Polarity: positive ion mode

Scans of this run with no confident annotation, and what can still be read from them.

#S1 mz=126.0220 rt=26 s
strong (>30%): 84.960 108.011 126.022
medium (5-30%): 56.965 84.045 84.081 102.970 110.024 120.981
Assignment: Taurine, NCCS(=O)(=O)O; C2H7NO3S, [M+H]+. No standard was run. Much of the strong signal is not assigned to this ion.

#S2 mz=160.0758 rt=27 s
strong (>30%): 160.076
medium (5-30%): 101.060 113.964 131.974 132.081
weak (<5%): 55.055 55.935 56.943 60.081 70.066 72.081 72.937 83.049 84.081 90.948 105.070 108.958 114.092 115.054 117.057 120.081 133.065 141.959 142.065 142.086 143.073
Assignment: The ion is C10H10NO+.

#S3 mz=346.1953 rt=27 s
strong (>30%): 70.065 [C4H8N+] 72.081 [C4H10N+] 84.081 [C5H10N+] 86.097 [C5H12N+] 129.102 [C6H13N2O+] 136.062 171.149 [C9H19N2O+]
medium (5-30%): 56.050 [C3H6N+] 60.045 [C2H6NO+] 74.060 [C3H8NO+] 81.034 [C5H5O+] 84.045 [C4H6NO+] 86.060 [C4H8NO+] 87.055 [C3H7N2O+] 102.055 [C4H8NO2+] 110.071 [C5H8N3+] 114.055 [C5H8NO2+] 116.071 [C5H10NO2+] 120.081 [C8H10N+] 130.050 [C5H8NO3+] 130.087 [C6H12NO2+] 136.076 [C8H10NO+] 147.113 [C6H15N2O2+] 148.060 [C5H10NO4+] 153.041 175.119 185.092 [C8H13N2O3+] 199.144 [C10H19N2O2+]
Assignment: Best ion formula, uncertain: C15H28N3O6+. This scan alone may not settle the call.
Candidates for C15H27N3O6 [M+H]+, with the chance of each: Val-Leu-Asp, CC(C)CC(NC(=O)C(N)C(C)C)C(=O)NC(CC(=O)O)C(=O)O: 7%; Val-Ile-Asp, CCC(C)C(NC(=O)C(N)C(C)C)C(=O)NC(CC(=O)O)C(=O)O: 3%; none of these: 90%
